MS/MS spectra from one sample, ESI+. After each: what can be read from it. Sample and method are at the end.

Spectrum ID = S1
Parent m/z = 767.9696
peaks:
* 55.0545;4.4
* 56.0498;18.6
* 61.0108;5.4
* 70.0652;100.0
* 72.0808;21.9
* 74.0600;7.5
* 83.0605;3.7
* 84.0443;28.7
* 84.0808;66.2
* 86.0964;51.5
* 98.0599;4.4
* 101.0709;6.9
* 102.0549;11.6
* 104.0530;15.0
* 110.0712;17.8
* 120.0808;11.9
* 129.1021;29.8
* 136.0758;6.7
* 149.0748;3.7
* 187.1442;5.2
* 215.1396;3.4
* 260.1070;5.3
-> Fragments with one fitting formula: 110.0712 C5H8N3+, 102.0549 C4H8NO2+, 101.0709 C4H9N2O+, 86.0964 C5H12N+, 84.0808 C5H10N+, 84.0443 C4H6NO+, 74.0600 C3H8NO+, 72.0808 C4H10N+, 70.0652 C4H8N+, 56.0498 C3H6N+. RT = 263 s

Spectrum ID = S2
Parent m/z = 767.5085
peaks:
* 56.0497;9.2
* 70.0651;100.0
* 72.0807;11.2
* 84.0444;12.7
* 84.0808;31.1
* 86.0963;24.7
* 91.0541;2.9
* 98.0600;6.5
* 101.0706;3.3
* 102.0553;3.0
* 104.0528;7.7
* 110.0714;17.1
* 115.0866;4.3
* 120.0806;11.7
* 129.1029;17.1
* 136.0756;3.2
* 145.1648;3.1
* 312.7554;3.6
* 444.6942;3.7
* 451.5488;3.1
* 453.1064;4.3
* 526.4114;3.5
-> Fragments with one fitting formula: 110.0714 C5H8N3+, 98.0600 C5H8NO+, 86.0963 C5H12N+, 84.0808 C5H10N+, 84.0444 C4H6NO+, 72.0807 C4H10N+, 70.0651 C4H8N+, 56.0497 C3H6N+. RT = 264 s

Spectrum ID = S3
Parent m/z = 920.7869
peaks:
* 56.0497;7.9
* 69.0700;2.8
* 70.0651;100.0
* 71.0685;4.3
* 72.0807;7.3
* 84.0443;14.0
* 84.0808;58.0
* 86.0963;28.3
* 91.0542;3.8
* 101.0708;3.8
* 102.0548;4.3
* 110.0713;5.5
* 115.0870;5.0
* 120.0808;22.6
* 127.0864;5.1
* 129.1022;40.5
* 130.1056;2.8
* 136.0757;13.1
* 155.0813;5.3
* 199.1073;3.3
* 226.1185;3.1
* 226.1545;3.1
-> Fragments with one fitting formula: 155.0813 C7H11N2O2+, 127.0864 C6H11N2O+, 110.0713 C5H8N3+, 86.0963 C5H12N+, 84.0808 C5H10N+, 84.0443 C4H6NO+, 72.0807 C4H10N+, 70.0651 C4H8N+, 56.0497 C3H6N+. RT = 268 s

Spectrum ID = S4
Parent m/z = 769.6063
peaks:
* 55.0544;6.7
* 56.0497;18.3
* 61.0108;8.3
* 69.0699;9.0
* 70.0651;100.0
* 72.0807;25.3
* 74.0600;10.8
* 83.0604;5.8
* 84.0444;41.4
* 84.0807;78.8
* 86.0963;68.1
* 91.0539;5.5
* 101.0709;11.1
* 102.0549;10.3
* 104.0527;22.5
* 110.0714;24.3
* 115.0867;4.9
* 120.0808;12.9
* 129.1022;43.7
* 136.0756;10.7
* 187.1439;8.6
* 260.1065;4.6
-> Fragments with one fitting formula: 102.0549 C4H8NO2+, 101.0709 C4H9N2O+, 91.0539 C7H7+, 86.0963 C5H12N+, 84.0807 C5H10N+, 84.0444 C4H6NO+, 83.0604 C4H7N2+, 74.0600 C3H8NO+, 72.0807 C4H10N+, 70.0651 C4H8N+, 69.0699 C5H9+, 56.0497 C3H6N+, 55.0544 C4H7+. RT = 281 s

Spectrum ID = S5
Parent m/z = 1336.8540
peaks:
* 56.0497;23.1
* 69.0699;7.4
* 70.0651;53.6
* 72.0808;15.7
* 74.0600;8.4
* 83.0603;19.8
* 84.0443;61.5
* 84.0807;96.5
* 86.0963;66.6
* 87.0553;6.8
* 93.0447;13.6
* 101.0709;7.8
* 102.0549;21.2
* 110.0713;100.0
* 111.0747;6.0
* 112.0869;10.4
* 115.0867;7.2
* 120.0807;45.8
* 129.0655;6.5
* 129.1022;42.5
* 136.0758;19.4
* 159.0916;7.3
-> Fragments with one fitting formula: 159.0916 C10H11N2+, 129.0655 C5H9N2O2+, 115.0867 C5H11N2O+, 112.0869 C5H10N3+, 110.0713 C5H8N3+, 102.0549 C4H8NO2+, 101.0709 C4H9N2O+, 93.0447 C5H5N2+, 87.0553 C3H7N2O+, 86.0963 C5H12N+, 84.0807 C5H10N+, 84.0443 C4H6NO+, 83.0603 C4H7N2+, 74.0600 C3H8NO+, 72.0808 C4H10N+, 70.0651 C4H8N+, 69.0699 C5H9+, 56.0497 C3H6N+. RT = 286 s

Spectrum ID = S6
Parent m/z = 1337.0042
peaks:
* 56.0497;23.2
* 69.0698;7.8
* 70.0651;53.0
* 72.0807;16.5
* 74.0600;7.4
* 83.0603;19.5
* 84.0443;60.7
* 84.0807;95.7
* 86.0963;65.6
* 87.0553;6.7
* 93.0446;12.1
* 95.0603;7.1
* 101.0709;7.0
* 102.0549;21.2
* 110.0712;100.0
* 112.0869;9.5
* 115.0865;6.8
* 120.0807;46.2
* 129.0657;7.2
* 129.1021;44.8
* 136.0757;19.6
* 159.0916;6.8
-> Fragments with one fitting formula: 159.0916 C10H11N2+, 129.0657 C5H9N2O2+, 115.0865 C5H11N2O+, 112.0869 C5H10N3+, 110.0712 C5H8N3+, 102.0549 C4H8NO2+, 101.0709 C4H9N2O+, 95.0603 C5H7N2+, 93.0446 C5H5N2+, 87.0553 C3H7N2O+, 86.0963 C5H12N+, 84.0807 C5H10N+, 84.0443 C4H6NO+, 83.0603 C4H7N2+, 74.0600 C3H8NO+, 72.0807 C4H10N+, 70.0651 C4H8N+, 69.0698 C5H9+, 56.0497 C3H6N+. RT = 287 s

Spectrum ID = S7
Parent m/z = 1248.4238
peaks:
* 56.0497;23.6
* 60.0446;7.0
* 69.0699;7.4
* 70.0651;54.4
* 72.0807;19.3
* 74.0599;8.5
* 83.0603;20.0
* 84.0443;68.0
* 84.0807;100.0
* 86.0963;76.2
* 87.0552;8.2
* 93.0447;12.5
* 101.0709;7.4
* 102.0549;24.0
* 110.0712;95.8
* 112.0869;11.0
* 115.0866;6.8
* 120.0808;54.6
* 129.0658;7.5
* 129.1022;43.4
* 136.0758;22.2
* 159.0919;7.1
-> Fragments with one fitting formula: 159.0919 C10H11N2+, 129.0658 C5H9N2O2+, 115.0866 C5H11N2O+, 112.0869 C5H10N3+, 110.0712 C5H8N3+, 102.0549 C4H8NO2+, 101.0709 C4H9N2O+, 93.0447 C5H5N2+, 87.0552 C3H7N2O+, 86.0963 C5H12N+, 84.0807 C5H10N+, 84.0443 C4H6NO+, 83.0603 C4H7N2+, 74.0599 C3H8NO+, 72.0807 C4H10N+, 70.0651 C4H8N+, 69.0699 C5H9+, 60.0446 C2H6NO+, 56.0497 C3H6N+. RT = 287 s

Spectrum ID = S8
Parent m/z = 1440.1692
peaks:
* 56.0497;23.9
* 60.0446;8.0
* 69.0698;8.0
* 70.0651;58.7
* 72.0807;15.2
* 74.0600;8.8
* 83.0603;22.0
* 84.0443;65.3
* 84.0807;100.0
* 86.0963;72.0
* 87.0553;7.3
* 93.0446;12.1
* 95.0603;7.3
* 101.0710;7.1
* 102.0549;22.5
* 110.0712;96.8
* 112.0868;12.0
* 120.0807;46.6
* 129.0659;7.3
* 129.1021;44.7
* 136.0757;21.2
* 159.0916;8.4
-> Fragments with one fitting formula: 159.0916 C10H11N2+, 129.0659 C5H9N2O2+, 112.0868 C5H10N3+, 110.0712 C5H8N3+, 102.0549 C4H8NO2+, 101.0710 C4H9N2O+, 95.0603 C5H7N2+, 93.0446 C5H5N2+, 87.0553 C3H7N2O+, 86.0963 C5H12N+, 84.0807 C5H10N+, 84.0443 C4H6NO+, 83.0603 C4H7N2+, 74.0600 C3H8NO+, 72.0807 C4H10N+, 70.0651 C4H8N+, 69.0698 C5H9+, 60.0446 C2H6NO+, 56.0497 C3H6N+. RT = 289 s

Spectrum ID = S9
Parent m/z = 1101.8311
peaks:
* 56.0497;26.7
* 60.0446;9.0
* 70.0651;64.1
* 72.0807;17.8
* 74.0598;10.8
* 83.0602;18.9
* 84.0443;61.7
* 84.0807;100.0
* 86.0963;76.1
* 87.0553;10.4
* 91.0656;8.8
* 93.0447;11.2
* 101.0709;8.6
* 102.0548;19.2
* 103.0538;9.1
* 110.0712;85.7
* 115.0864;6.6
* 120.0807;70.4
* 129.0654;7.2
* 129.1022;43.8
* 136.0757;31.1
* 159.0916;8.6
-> Fragments with one fitting formula: 159.0916 C10H11N2+, 129.0654 C5H9N2O2+, 115.0864 C5H11N2O+, 110.0712 C5H8N3+, 103.0538 C8H7+, 102.0548 C4H8NO2+, 101.0709 C4H9N2O+, 93.0447 C5H5N2+, 87.0553 C3H7N2O+, 86.0963 C5H12N+, 84.0807 C5H10N+, 84.0443 C4H6NO+, 83.0602 C4H7N2+, 74.0598 C3H8NO+, 72.0807 C4H10N+, 70.0651 C4H8N+, 60.0446 C2H6NO+, 56.0497 C3H6N+. RT = 290 s

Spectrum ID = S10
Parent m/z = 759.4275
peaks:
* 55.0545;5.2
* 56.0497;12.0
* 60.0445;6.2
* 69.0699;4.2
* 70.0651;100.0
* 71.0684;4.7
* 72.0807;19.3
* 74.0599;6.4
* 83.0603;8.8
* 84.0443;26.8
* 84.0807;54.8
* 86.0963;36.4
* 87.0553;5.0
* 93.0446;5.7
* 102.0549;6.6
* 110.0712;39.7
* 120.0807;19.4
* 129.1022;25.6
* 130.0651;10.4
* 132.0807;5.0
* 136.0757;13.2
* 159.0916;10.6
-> Fragments with one fitting formula: 159.0916 C10H11N2+, 130.0651 C9H8N+, 110.0712 C5H8N3+, 102.0549 C4H8NO2+, 93.0446 C5H5N2+, 86.0963 C5H12N+, 84.0807 C5H10N+, 84.0443 C4H6NO+, 83.0603 C4H7N2+, 74.0599 C3H8NO+, 72.0807 C4H10N+, 70.0651 C4H8N+, 60.0445 C2H6NO+, 56.0497 C3H6N+, 55.0545 C4H7+. RT = 290 s

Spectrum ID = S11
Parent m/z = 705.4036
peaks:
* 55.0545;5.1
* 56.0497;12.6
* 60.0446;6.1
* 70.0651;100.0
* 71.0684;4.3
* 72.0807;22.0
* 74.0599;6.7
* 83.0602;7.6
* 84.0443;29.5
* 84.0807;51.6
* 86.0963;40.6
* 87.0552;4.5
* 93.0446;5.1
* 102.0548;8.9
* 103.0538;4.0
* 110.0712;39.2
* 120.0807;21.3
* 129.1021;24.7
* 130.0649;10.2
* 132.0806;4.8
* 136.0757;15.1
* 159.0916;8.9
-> Fragments with one fitting formula: 159.0916 C10H11N2+, 130.0649 C9H8N+, 110.0712 C5H8N3+, 102.0548 C4H8NO2+, 93.0446 C5H5N2+, 86.0963 C5H12N+, 84.0807 C5H10N+, 84.0443 C4H6NO+, 83.0602 C4H7N2+, 74.0599 C3H8NO+, 72.0807 C4H10N+, 70.0651 C4H8N+, 60.0446 C2H6NO+, 56.0497 C3H6N+, 55.0545 C4H7+. RT = 291 s

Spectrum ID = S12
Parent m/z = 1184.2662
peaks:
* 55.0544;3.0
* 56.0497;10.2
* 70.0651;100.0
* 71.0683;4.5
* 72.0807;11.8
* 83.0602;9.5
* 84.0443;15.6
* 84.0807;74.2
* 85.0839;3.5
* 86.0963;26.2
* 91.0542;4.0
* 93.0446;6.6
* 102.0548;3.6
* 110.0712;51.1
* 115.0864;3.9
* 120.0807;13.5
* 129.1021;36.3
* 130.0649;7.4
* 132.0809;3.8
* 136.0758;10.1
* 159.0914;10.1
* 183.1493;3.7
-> Fragments with one fitting formula: 159.0914 C10H11N2+, 130.0649 C9H8N+, 110.0712 C5H8N3+, 93.0446 C5H5N2+, 86.0963 C5H12N+, 84.0807 C5H10N+, 84.0443 C4H6NO+, 83.0602 C4H7N2+, 72.0807 C4H10N+, 70.0651 C4H8N+, 56.0497 C3H6N+. RT = 292 s

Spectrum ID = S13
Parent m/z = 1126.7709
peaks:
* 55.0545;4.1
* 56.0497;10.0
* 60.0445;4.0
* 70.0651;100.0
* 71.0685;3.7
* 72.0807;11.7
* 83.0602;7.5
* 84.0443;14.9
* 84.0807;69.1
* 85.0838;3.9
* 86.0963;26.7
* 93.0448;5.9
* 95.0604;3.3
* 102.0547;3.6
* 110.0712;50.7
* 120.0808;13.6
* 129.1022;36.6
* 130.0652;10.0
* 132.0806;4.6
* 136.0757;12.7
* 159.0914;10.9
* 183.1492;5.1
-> Fragments with one fitting formula: 159.0914 C10H11N2+, 130.0652 C9H8N+, 110.0712 C5H8N3+, 93.0448 C5H5N2+, 86.0963 C5H12N+, 84.0807 C5H10N+, 84.0443 C4H6NO+, 83.0602 C4H7N2+, 72.0807 C4H10N+, 70.0651 C4H8N+, 56.0497 C3H6N+. RT = 292 s

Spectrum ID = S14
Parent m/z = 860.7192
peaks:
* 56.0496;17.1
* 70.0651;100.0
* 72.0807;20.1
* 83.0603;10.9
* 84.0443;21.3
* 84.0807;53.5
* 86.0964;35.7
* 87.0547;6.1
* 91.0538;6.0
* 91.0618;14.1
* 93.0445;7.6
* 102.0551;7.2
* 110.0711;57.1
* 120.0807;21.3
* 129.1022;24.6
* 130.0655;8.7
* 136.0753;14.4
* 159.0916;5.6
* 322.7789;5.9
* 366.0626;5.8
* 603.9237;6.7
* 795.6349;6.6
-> Fragments with one fitting formula: 159.0916 C10H11N2+, 130.0655 C9H8N+, 110.0711 C5H8N3+, 102.0551 C4H8NO2+, 93.0445 C5H5N2+, 91.0538 C7H7+, 87.0547 C3H7N2O+, 86.0964 C5H12N+, 84.0807 C5H10N+, 84.0443 C4H6NO+, 83.0603 C4H7N2+, 72.0807 C4H10N+, 70.0651 C4H8N+, 56.0496 C3H6N+. RT = 293 s

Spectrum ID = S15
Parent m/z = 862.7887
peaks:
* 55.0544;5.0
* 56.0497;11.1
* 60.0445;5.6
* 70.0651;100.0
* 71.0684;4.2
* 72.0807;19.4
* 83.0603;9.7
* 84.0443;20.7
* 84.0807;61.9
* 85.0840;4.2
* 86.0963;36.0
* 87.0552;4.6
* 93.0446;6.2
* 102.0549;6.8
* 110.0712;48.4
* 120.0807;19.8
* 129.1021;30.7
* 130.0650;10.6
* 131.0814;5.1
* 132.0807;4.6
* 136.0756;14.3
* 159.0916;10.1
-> Fragments with one fitting formula: 159.0916 C10H11N2+, 131.0814 C5H11N2O2+, 130.0650 C9H8N+, 110.0712 C5H8N3+, 102.0549 C4H8NO2+, 93.0446 C5H5N2+, 86.0963 C5H12N+, 84.0807 C5H10N+, 84.0443 C4H6NO+, 83.0603 C4H7N2+, 72.0807 C4H10N+, 70.0651 C4H8N+, 60.0445 C2H6NO+, 56.0497 C3H6N+, 55.0544 C4H7+. RT = 293 s

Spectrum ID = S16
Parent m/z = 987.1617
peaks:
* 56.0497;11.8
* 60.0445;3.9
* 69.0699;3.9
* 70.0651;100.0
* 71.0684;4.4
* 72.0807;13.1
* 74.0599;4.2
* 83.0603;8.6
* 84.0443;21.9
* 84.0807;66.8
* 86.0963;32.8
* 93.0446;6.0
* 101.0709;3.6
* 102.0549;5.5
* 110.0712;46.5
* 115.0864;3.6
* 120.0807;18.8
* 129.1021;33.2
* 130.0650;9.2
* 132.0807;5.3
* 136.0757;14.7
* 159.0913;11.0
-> Fragments with one fitting formula: 159.0913 C10H11N2+, 132.0807 C9H10N+, 130.0650 C9H8N+, 110.0712 C5H8N3+, 102.0549 C4H8NO2+, 93.0446 C5H5N2+, 86.0963 C5H12N+, 84.0807 C5H10N+, 84.0443 C4H6NO+, 83.0603 C4H7N2+, 72.0807 C4H10N+, 70.0651 C4H8N+, 56.0497 C3H6N+. RT = 294 s

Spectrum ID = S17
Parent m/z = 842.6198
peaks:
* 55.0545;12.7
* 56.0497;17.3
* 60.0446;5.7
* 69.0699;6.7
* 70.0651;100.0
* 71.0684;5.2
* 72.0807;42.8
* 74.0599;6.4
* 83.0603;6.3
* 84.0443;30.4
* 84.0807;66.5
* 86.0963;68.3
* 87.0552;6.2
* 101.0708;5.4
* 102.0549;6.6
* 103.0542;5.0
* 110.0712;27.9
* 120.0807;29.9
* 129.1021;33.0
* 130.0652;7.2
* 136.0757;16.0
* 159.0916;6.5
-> Fragments with one fitting formula: 159.0916 C10H11N2+, 130.0652 C9H8N+, 110.0712 C5H8N3+, 102.0549 C4H8NO2+, 101.0708 C4H9N2O+, 87.0552 C3H7N2O+, 86.0963 C5H12N+, 84.0807 C5H10N+, 84.0443 C4H6NO+, 83.0603 C4H7N2+, 74.0599 C3H8NO+, 72.0807 C4H10N+, 70.0651 C4H8N+, 69.0699 C5H9+, 60.0446 C2H6NO+, 56.0497 C3H6N+, 55.0545 C4H7+. RT = 294 s

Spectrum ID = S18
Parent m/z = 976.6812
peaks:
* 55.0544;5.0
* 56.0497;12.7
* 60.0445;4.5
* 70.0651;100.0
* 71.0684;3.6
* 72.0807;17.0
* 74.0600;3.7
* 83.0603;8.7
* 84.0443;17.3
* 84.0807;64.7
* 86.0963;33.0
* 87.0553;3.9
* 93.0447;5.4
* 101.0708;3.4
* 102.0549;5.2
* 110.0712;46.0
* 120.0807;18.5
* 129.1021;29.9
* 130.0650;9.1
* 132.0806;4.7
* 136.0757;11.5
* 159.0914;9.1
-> Fragments with one fitting formula: 159.0914 C10H11N2+, 130.0650 C9H8N+, 110.0712 C5H8N3+, 102.0549 C4H8NO2+, 93.0447 C5H5N2+, 86.0963 C5H12N+, 84.0807 C5H10N+, 84.0443 C4H6NO+, 83.0603 C4H7N2+, 72.0807 C4H10N+, 70.0651 C4H8N+, 56.0497 C3H6N+, 55.0544 C4H7+. RT = 295 s

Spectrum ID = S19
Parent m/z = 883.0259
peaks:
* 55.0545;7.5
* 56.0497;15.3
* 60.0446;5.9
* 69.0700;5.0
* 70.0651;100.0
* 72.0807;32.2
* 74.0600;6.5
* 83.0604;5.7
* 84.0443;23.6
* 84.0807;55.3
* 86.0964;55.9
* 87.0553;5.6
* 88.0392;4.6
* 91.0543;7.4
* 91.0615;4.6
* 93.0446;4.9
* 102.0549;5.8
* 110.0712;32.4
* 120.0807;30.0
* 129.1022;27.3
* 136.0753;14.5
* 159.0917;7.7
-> Fragments with one fitting formula: 159.0917 C10H11N2+, 110.0712 C5H8N3+, 102.0549 C4H8NO2+, 91.0543 C7H7+, 87.0553 C3H7N2O+, 86.0964 C5H12N+, 84.0807 C5H10N+, 84.0443 C4H6NO+, 83.0604 C4H7N2+, 74.0600 C3H8NO+, 72.0807 C4H10N+, 70.0651 C4H8N+, 69.0700 C5H9+, 60.0446 C2H6NO+, 56.0497 C3H6N+, 55.0545 C4H7+. RT = 295 s

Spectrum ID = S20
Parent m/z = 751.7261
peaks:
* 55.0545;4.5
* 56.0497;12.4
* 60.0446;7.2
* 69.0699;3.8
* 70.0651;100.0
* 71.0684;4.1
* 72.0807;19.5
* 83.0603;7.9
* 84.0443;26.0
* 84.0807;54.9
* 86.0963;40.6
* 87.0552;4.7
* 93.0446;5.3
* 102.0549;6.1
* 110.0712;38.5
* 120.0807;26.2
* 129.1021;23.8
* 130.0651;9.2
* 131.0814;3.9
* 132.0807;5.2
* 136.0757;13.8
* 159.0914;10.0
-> Fragments with one fitting formula: 159.0914 C10H11N2+, 132.0807 C9H10N+, 130.0651 C9H8N+, 110.0712 C5H8N3+, 102.0549 C4H8NO2+, 93.0446 C5H5N2+, 86.0963 C5H12N+, 84.0807 C5H10N+, 84.0443 C4H6NO+, 83.0603 C4H7N2+, 72.0807 C4H10N+, 70.0651 C4H8N+, 60.0446 C2H6NO+, 56.0497 C3H6N+. Candidate ion formulas, none certain: C47H95N2O4+ (90% of fragment height). RT = 296 s

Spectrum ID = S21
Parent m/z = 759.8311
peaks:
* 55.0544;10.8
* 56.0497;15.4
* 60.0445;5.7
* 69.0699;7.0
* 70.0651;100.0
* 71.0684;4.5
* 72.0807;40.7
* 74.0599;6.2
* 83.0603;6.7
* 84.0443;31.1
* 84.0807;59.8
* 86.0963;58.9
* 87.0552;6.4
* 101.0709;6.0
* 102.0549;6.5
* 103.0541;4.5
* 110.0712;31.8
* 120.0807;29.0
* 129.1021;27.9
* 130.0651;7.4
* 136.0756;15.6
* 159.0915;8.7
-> Fragments with one fitting formula: 159.0915 C10H11N2+, 130.0651 C9H8N+, 110.0712 C5H8N3+, 102.0549 C4H8NO2+, 101.0709 C4H9N2O+, 87.0552 C3H7N2O+, 86.0963 C5H12N+, 84.0807 C5H10N+, 84.0443 C4H6NO+, 83.0603 C4H7N2+, 74.0599 C3H8NO+, 72.0807 C4H10N+, 70.0651 C4H8N+, 69.0699 C5H9+, 60.0445 C2H6NO+, 56.0497 C3H6N+, 55.0544 C4H7+. RT = 296 s

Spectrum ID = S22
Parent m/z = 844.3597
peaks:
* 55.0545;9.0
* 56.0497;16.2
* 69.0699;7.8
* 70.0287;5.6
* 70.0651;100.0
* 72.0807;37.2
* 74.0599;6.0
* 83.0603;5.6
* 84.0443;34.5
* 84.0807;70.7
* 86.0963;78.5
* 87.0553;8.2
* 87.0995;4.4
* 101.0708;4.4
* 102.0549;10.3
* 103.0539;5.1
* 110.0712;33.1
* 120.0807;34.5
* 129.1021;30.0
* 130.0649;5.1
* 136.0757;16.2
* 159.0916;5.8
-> Fragments with one fitting formula: 159.0916 C10H11N2+, 130.0649 C9H8N+, 110.0712 C5H8N3+, 103.0539 C8H7+, 102.0549 C4H8NO2+, 87.0553 C3H7N2O+, 86.0963 C5H12N+, 84.0807 C5H10N+, 84.0443 C4H6NO+, 83.0603 C4H7N2+, 74.0599 C3H8NO+, 72.0807 C4H10N+, 70.0651 C4H8N+, 70.0287 C3H4NO+, 69.0699 C5H9+, 56.0497 C3H6N+, 55.0545 C4H7+. RT = 296 s

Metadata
Organism: Mus musculus
Acquired on: Q Exactive
Study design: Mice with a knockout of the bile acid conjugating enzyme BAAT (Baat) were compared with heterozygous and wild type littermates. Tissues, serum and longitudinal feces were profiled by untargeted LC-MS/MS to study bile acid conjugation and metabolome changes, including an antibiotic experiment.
Genotype: Baat knockout
Extract: 70% methanol
Material: liver
Study: BAAT knockout mouse metabolome
MassIVE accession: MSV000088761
